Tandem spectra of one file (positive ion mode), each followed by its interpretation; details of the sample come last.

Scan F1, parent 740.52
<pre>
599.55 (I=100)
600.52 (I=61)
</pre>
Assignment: Ion formula probably C41H75NO8P+. The call may need more than this one scan. Retention 70.3 min. CE 35.

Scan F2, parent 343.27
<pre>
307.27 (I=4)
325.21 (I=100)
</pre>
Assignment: Ion formula probably C20H39O2S+. The call may need more than this one scan. Retention 70.4 min. CE 35.

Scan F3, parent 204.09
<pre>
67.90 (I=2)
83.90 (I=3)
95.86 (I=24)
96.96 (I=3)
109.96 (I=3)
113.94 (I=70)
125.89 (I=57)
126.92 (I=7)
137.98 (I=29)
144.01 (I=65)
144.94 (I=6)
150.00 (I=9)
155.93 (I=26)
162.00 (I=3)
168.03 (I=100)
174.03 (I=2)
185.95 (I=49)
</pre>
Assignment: Ion formula probably C8H14NO5+. The call may need more than this one scan. Retention 70.4 min. CE 35.

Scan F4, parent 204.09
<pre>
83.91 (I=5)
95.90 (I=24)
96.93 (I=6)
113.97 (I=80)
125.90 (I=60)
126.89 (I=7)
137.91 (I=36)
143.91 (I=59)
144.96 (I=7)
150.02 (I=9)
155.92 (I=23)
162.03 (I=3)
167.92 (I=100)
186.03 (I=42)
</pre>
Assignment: Ion formula probably C8H14NO5+. The call may need more than this one scan. Retention 70.5 min. CE 35.

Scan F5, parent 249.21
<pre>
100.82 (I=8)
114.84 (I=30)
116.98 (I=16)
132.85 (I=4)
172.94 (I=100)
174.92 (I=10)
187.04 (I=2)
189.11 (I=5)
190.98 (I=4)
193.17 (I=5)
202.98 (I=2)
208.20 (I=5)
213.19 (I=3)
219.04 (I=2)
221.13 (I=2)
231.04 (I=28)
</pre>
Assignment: Ion formula probably C13H29O4+. The call may need more than this one scan. Retention 70.7 min. CE 35.

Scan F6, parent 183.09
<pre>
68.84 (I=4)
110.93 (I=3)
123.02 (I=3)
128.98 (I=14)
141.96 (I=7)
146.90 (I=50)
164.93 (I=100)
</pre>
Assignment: Ion formula probably C6H15O6+. The call may need more than this one scan. Retention 70.7 min. CE 35.

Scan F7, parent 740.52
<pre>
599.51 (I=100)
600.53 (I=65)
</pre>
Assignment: Ion formula probably C41H75NO8P+. The call may need more than this one scan. Retention 70.7 min. CE 35.
Candidates for C41H74NO8P [M+H]+, with the chance of each: LNAPE 18:2/N-18:2, CCCCCC=CCC=CCCCCCCCC(=O)NCCOP(=O)(O)OCC(O)COC(=O)CCCCCCCC=CCC=CCCCCC (0.30) | other (0.70)

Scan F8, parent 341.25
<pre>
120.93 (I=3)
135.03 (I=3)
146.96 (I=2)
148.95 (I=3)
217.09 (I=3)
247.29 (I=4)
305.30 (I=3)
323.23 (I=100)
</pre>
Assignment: Ion formula probably C23H33O2+. The call may need more than this one scan. Retention 70.7 min. CE 35.

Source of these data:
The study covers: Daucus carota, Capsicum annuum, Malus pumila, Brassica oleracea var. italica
Mass spectrometer: LTQ-FT (Thermo Fisher Scientific)
Sample metadata: organism: Malus pumila; isolate: KDRI2022_SE62_KP001; tissue: fruit
Dataset: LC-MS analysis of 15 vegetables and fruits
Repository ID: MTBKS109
